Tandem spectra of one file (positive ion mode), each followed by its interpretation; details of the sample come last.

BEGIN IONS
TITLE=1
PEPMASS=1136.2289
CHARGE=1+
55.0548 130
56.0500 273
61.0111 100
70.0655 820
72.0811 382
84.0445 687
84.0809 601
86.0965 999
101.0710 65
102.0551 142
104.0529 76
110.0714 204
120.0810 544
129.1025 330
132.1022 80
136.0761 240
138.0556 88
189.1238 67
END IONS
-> Small ions: 138.0556 C7H8NO2+, 136.0761 C8H10NO+, 132.1022 C6H14NO2+, 129.1025 C6H13N2O+, 120.0810 C8H10N+, 110.0714 C5H8N3+, 102.0551 C4H8NO2+, 101.0710 C4H9N2O+, 86.0965 C5H12N+, 84.0809 C5H10N+, 84.0445 C4H6NO+, 72.0811 C4H10N+, 70.0655 C4H8N+, 56.0500 C3H6N+, 55.0548 C4H7+. Often a marker: 136.0761 (tyrosine immonium), 120.0810 (phenylalanine immonium), 110.0714 (histidine immonium); isomers are possible. No confident formula. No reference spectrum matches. RT 224 s.

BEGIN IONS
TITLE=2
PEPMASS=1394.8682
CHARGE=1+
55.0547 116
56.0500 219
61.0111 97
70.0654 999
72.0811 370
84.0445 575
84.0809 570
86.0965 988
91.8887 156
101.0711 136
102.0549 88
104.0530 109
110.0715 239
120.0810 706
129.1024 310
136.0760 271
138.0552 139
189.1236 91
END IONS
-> Small ions: 138.0552 C7H8NO2+, 136.0760 C8H10NO+, 129.1024 C6H13N2O+, 120.0810 C8H10N+, 110.0715 C5H8N3+, 102.0549 C4H8NO2+, 101.0711 C4H9N2O+, 86.0965 C5H12N+, 84.0809 C5H10N+, 84.0445 C4H6NO+, 72.0811 C4H10N+, 70.0654 C4H8N+, 56.0500 C3H6N+, 55.0547 C4H7+. Often a marker: 136.0760 (tyrosine immonium), 120.0810 (phenylalanine immonium), 110.0715 (histidine immonium); isomers are possible. No confident formula. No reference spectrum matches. RT 227 s.

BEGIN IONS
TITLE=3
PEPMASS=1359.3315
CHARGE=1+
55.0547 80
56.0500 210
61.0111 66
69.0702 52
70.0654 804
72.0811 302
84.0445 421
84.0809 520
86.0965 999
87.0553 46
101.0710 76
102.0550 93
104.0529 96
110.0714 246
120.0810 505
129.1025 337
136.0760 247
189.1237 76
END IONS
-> Small ions: 136.0760 C8H10NO+, 129.1025 C6H13N2O+, 120.0810 C8H10N+, 110.0714 C5H8N3+, 102.0550 C4H8NO2+, 101.0710 C4H9N2O+, 86.0965 C5H12N+, 84.0809 C5H10N+, 84.0445 C4H6NO+, 72.0811 C4H10N+, 70.0654 C4H8N+, 69.0702 C5H9+, 56.0500 C3H6N+, 55.0547 C4H7+. Often a marker: 136.0760 (tyrosine immonium), 120.0810 (phenylalanine immonium), 110.0714 (histidine immonium); isomers are possible. No confident formula. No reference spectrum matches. RT 227 s.

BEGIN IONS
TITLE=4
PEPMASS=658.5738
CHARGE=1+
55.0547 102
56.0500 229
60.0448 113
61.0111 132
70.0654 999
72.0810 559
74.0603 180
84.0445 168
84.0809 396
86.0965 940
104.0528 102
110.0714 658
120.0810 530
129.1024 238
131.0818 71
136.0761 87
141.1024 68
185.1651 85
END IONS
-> Small ions: 141.1024 C7H13N2O+, 136.0761 C8H10NO+, 131.0818 C5H11N2O2+, 129.1024 C6H13N2O+, 120.0810 C8H10N+, 110.0714 C5H8N3+, 86.0965 C5H12N+, 84.0809 C5H10N+, 84.0445 C4H6NO+, 74.0603 C3H8NO+, 72.0810 C4H10N+, 70.0654 C4H8N+, 60.0448 C2H6NO+, 56.0500 C3H6N+, 55.0547 C4H7+. Often a marker: 120.0810 (phenylalanine immonium), 110.0714 (histidine immonium), 86.0965 (leucine or isoleucine immonium); isomers are possible. Formula candidates: C37H76N3O6+, score 0.08. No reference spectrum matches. RT 230 s.

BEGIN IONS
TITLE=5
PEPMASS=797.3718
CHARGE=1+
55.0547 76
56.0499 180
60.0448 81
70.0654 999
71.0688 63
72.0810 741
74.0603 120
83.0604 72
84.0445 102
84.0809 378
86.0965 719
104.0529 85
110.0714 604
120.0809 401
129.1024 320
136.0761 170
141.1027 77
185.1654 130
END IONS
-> Small ions: 141.1027 C7H13N2O+, 136.0761 C8H10NO+, 129.1024 C6H13N2O+, 120.0809 C8H10N+, 110.0714 C5H8N3+, 86.0965 C5H12N+, 84.0809 C5H10N+, 84.0445 C4H6NO+, 83.0604 C4H7N2+, 74.0603 C3H8NO+, 72.0810 C4H10N+, 70.0654 C4H8N+, 60.0448 C2H6NO+, 56.0499 C3H6N+, 55.0547 C4H7+. Often a marker: 136.0761 (tyrosine immonium), 120.0809 (phenylalanine immonium), 110.0714 (histidine immonium); isomers are possible. No confident formula. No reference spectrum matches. RT 234 s.

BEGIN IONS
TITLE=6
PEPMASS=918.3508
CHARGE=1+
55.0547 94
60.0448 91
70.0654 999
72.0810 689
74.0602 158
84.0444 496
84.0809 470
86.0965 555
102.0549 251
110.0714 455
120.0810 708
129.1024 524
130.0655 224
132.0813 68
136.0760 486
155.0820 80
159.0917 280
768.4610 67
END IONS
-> Small ions: 159.0917 C10H11N2+, 155.0820 C7H11N2O2+, 136.0760 C8H10NO+, 132.0813 C9H10N+, 130.0655 C9H8N+, 129.1024 C6H13N2O+, 120.0810 C8H10N+, 110.0714 C5H8N3+, 102.0549 C4H8NO2+, 86.0965 C5H12N+, 84.0809 C5H10N+, 84.0444 C4H6NO+, 74.0602 C3H8NO+, 72.0810 C4H10N+, 70.0654 C4H8N+, 60.0448 C2H6NO+, 55.0547 C4H7+. Often a marker: 159.0917 (tryptophan immonium), 136.0760 (tyrosine immonium), 130.0655 (indole methylene); isomers are possible. No confident formula. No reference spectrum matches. RT 240 s.

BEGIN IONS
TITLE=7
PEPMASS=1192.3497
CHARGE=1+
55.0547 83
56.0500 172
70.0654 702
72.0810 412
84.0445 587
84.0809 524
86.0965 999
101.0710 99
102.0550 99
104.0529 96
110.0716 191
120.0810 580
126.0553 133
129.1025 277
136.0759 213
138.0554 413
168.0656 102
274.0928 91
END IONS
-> Small ions: 168.0656 C8H10NO3+, 138.0554 C7H8NO2+, 136.0759 C8H10NO+, 129.1025 C6H13N2O+, 126.0553 C6H8NO2+, 120.0810 C8H10N+, 110.0716 C5H8N3+, 102.0550 C4H8NO2+, 101.0710 C4H9N2O+, 86.0965 C5H12N+, 84.0809 C5H10N+, 84.0445 C4H6NO+, 72.0810 C4H10N+, 70.0654 C4H8N+, 56.0500 C3H6N+, 55.0547 C4H7+. Often a marker: 136.0759 (tyrosine immonium), 120.0810 (phenylalanine immonium), 110.0716 (histidine immonium); isomers are possible. No confident formula. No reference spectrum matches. RT 243 s.

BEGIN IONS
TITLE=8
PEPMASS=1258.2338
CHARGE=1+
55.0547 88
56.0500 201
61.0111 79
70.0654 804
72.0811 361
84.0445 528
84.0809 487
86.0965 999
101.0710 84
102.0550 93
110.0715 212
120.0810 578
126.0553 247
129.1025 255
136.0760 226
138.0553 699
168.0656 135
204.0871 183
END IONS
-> Small ions: 168.0656 C8H10NO3+, 138.0553 C7H8NO2+, 136.0760 C8H10NO+, 129.1025 C6H13N2O+, 126.0553 C6H8NO2+, 120.0810 C8H10N+, 110.0715 C5H8N3+, 102.0550 C4H8NO2+, 101.0710 C4H9N2O+, 86.0965 C5H12N+, 84.0809 C5H10N+, 84.0445 C4H6NO+, 72.0811 C4H10N+, 70.0654 C4H8N+, 56.0500 C3H6N+, 55.0547 C4H7+. Often a marker: 136.0760 (tyrosine immonium), 120.0810 (phenylalanine immonium), 110.0715 (histidine immonium); isomers are possible. No confident formula. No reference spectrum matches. RT 244 s.

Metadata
Source: Homo sapiens
Instrument: Q Exactive
Study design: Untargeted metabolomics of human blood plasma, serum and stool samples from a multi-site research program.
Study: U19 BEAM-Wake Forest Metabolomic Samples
